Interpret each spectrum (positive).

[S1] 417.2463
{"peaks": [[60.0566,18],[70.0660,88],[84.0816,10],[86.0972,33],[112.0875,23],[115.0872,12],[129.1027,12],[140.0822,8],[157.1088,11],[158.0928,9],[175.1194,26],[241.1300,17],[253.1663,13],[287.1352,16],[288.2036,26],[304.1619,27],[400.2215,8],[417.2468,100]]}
[M+H]+ of C17H32N6O6; a weak lead is Arg-Glu-Ile, CCC(C)C(NC(=O)C(CCC(=O)O)NC(=O)C(N)CCCN=C(N)N)C(=O)O or something close to it. Class: Polypeptides. It comes off at 0.7 min.
Annotated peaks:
  70.0660: C4H8N+
  84.0816: C5H10N+
  86.0972: C5H12N+
  112.0875: C5H10N3+
  115.0872: C5H11N2O+
  129.1027: C6H13N2O+
  140.0822: C6H10N3O+
  157.1088: C6H13N4O+
  158.0928: C6H12N3O2+
  175.1194: C6H15N4O2+
  241.1300: C10H17N4O3+
  287.1352: C11H19N4O5+
  288.2036: C12H26N5O3+
  304.1619: C11H22N5O5+
  400.2215: C17H30N5O6+ (loss of NH3)
  417.2468: C17H33N6O6+ precursor
Candidates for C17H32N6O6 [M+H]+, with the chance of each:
  Arg-Glu-Ile, CCC(C)C(NC(=O)C(CCC(=O)O)NC(=O)C(N)CCCN=C(N)N)C(=O)O (0.17)
  Arg-Glu-Leu, CC(C)CC(NC(=O)C(CCC(=O)O)NC(=O)C(N)CCCN=C(N)N)C(=O)O (0.11)
  not listed (0.72)

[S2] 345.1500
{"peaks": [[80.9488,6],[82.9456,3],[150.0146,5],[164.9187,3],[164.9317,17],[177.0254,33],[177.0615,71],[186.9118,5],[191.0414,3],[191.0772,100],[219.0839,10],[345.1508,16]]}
No annotation. It comes off at 0.6 min.

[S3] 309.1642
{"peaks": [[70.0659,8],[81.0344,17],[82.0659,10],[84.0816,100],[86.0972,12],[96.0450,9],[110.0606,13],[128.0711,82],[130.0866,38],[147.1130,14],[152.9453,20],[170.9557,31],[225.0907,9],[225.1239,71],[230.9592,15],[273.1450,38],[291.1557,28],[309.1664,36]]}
Likely formula C12H24N2O7 ([M+H]+, ion C12H25N2O7+). It comes off at 0.8 min.
Annotated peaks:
  70.0659: C4H8N+
  81.0344: C5H5O+
  82.0659: C5H8N+
  84.0816: C5H10N+
  86.0972: C5H12N+
  96.0450: C5H6NO+
  110.0606: C6H8NO+
  128.0711: C6H10NO2+
  130.0866: C6H12NO2+
  147.1130: C6H15N2O2+
  225.1239: C11H17N2O3+ (loss of CH8O4)
  273.1450: C12H21N2O5+ (loss of 2 H2O)
  291.1557: C12H23N2O6+ (loss of H2O)
  309.1664: C12H25N2O7+ precursor
Candidates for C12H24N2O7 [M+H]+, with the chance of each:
  fructosyl-lysine, NC(CCCCNCC(=O)C(O)C(O)C(O)CO)C(=O)O (0.16)
  not listed (0.84)

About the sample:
Organism: Bifidobacterium longum
Instrument: Q Exactive
Preparation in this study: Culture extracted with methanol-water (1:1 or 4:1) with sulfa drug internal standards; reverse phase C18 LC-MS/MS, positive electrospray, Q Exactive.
Extract: methanol-water 1:1
Treatment: chemical mixture added
Strain: ATCC 15697
Method: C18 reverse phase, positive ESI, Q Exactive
Time: 6 h
Title: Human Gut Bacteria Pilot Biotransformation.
Tags: biotransformation, hamburger
